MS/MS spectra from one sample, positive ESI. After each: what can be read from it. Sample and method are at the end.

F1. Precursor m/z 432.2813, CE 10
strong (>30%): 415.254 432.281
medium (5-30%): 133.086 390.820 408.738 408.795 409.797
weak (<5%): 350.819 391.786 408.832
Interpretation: Best ion formula, uncertain: C18H42NO10+. This scan alone may not settle the call. (p = 0.80).
Annotated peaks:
133.086: C6H13O3+
415.254: C18H39O10+ loss of NH3
432.281: C18H42NO10+ precursor

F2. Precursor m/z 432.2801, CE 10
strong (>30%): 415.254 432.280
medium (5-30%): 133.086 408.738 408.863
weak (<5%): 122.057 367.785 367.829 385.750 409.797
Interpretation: Best ion formula, uncertain: C18H42NO10+. This scan alone may not settle the call. (p = 0.78).
Annotated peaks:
133.086: C6H13O3+
415.254: C18H39O10+ loss of NH3
432.280: C18H42NO10+ precursor

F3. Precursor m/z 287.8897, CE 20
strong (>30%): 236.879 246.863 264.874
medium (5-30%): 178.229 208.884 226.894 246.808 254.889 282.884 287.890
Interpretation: Reads as inorganic or metal-containing ion. (p = 0.80).

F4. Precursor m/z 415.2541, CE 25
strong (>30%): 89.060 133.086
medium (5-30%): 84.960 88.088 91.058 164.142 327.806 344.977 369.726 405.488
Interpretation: Likely Nonaethylene glycol, OCCOCCOCCOCCOCCOCCOCCOCCOCCO (C18H38O10, [M+H]+). (p = 0.83).
Candidates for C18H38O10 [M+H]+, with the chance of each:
Nonaethylene glycol, OCCOCCOCCOCCOCCOCCOCCOCCOCCO, p=83%
OCCOCCOCCOCC(COCCO)COCCOCCOCCO, p=4%
something else, p=13%
Annotated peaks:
89.060: C4H9O2+ (*CCOCCO)
133.086: C6H13O3+ (*CCOCCOCCO)

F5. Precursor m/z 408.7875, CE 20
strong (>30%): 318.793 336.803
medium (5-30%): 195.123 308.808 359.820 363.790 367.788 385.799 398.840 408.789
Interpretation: Reads as inorganic or metal-containing ion. (p = 0.80).

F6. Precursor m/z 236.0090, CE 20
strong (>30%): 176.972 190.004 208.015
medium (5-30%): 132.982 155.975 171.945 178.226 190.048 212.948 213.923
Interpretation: Reads as inorganic or metal-containing ion. (p = 0.80).

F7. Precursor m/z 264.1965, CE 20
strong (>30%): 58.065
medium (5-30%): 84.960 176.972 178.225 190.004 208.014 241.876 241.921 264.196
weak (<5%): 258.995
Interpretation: Ion C16H26NO2+, likely [M+H]+ of C16H25NO2; structure open. This scan alone may not settle the call. (p = 0.71).
Annotated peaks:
58.065: C3H8N+
264.196: C16H26NO2+ precursor

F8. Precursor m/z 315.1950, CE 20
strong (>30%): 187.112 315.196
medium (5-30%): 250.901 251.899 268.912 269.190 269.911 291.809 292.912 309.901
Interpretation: Composition C20H27O3+; not identified further. This scan alone may not settle the call.

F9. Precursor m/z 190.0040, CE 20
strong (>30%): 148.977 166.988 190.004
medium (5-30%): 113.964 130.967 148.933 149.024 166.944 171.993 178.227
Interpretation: Reads as inorganic or metal-containing ion. (p = 0.80).

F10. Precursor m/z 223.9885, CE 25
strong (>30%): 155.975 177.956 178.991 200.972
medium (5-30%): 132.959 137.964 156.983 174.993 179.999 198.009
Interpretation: Reads as inorganic or metal-containing ion. (p = 0.80).

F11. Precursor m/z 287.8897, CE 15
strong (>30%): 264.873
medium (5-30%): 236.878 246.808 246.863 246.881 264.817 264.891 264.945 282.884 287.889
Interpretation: Reads as inorganic or metal-containing ion. (p = 0.80).

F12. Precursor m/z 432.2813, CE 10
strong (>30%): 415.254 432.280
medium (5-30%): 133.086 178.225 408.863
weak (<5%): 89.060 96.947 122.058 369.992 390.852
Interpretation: Best ion formula, uncertain: C18H42NO10+. This scan alone may not settle the call. (p = 0.80).
Annotated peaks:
89.060: C4H9O2+
133.086: C6H13O3+
415.254: C18H39O10+ loss of NH3
432.280: C18H42NO10+ precursor

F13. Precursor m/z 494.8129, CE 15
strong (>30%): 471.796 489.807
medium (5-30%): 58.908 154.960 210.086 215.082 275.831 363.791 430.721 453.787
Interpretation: Reads as inorganic or metal-containing ion. (p = 0.80).

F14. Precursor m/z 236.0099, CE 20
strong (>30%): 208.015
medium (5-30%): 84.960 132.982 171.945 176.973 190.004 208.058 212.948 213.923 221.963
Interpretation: Reads as inorganic or metal-containing ion. (p = 0.80).

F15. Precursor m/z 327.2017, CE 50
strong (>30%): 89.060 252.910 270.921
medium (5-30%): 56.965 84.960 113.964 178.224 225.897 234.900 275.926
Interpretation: [M+H]+ of C14H30O8; best candidate, uncertain: heptaethylene glycol, OCCOCCOCCOCCOCCOCCOCCO. Much of the strong signal is not assigned to this ion.

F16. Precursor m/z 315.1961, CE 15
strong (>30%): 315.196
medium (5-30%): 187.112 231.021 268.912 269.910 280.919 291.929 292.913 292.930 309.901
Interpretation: Best ion formula, uncertain: C20H27O3+.

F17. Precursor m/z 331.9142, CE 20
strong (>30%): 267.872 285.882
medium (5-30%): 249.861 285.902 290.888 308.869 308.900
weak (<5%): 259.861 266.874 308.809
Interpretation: Reads as inorganic or metal-containing ion. (p = 0.80).

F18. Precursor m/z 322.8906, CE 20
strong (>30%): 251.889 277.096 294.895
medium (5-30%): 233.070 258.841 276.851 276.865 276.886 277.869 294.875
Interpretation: Reads as inorganic or metal-containing ion. (p = 0.80).

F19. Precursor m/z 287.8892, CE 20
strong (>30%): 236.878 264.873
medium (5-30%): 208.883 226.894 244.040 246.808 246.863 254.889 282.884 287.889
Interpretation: Reads as inorganic or metal-containing ion. (p = 0.80).

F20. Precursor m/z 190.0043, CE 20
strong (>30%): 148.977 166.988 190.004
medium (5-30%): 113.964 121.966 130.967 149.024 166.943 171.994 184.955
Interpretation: Reads as inorganic or metal-containing ion. (p = 0.80).

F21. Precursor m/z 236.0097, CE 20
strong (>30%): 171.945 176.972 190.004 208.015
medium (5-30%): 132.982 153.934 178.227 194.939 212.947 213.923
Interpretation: Reads as inorganic or metal-containing ion. (p = 0.80).

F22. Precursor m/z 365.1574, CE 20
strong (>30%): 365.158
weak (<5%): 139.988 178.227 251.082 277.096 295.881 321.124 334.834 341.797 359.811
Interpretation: Best ion formula, uncertain: C14H30KO8+. Another ion of the same compound would help confirm this.

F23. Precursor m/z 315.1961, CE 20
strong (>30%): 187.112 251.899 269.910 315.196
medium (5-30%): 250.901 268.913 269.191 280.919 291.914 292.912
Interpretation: Tentatively CC(C)c1ccc2c(c1)C(=O)CC1C(C)(C(=O)O)CCCC21C or a related isomer (C20H26O3, [M+H]+).

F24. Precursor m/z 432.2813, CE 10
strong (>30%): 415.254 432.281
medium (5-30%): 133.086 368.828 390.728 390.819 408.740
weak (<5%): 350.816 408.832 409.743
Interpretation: Best ion formula, uncertain: C18H42NO10+. This scan alone may not settle the call. (p = 0.80).
Annotated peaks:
133.086: C6H13O3+
415.254: C18H39O10+ loss of NH3
432.281: C18H42NO10+ precursor

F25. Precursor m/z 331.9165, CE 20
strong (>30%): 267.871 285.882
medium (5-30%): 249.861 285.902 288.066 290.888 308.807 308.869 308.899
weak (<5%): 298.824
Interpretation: Reads as inorganic or metal-containing ion. (p = 0.80).

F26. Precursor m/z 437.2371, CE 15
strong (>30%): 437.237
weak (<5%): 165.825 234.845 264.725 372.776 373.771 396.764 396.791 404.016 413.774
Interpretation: Best ion formula, uncertain: C18H38NaO10+. Another ion of the same compound would help confirm this.

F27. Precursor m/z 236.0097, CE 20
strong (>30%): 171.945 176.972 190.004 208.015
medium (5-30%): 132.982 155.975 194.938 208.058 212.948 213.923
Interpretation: Reads as inorganic or metal-containing ion. (p = 0.80).

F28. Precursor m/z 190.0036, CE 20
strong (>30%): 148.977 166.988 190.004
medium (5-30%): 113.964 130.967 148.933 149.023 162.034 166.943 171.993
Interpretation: Reads as inorganic or metal-containing ion. (p = 0.80).

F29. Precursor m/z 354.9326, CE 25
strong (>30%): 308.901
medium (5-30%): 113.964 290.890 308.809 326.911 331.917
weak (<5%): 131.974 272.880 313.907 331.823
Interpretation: Reads as inorganic or metal-containing ion. (p = 0.80).

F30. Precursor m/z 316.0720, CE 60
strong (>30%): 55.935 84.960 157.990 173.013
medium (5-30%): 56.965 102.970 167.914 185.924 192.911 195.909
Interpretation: Reads as metal adduct ion. (p = 0.55).

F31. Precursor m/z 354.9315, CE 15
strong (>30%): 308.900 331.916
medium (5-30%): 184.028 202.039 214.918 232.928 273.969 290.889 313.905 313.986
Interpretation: Reads as inorganic or metal-containing ion. (p = 0.80).

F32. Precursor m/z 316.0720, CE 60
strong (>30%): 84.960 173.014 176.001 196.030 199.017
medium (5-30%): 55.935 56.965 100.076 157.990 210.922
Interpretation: Reads as metal adduct ion. (p = 0.55).

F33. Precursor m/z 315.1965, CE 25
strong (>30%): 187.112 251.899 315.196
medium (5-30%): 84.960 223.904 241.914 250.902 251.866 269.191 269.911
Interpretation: Tentatively CC(C)c1ccc2c(c1)C(=O)CC1C(C)(C(=O)O)CCCC21C or a related isomer (C20H26O3, [M+H]+).

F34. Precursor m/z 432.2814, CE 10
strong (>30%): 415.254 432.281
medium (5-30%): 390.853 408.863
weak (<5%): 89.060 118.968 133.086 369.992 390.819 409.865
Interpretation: Best ion formula, uncertain: C18H42NO10+. This scan alone may not settle the call. (p = 0.80).
Annotated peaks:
89.060: C4H9O2+
133.086: C6H13O3+
415.254: C18H39O10+ loss of NH3
432.281: C18H42NO10+ precursor

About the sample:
Study organism: Homo sapiens
Data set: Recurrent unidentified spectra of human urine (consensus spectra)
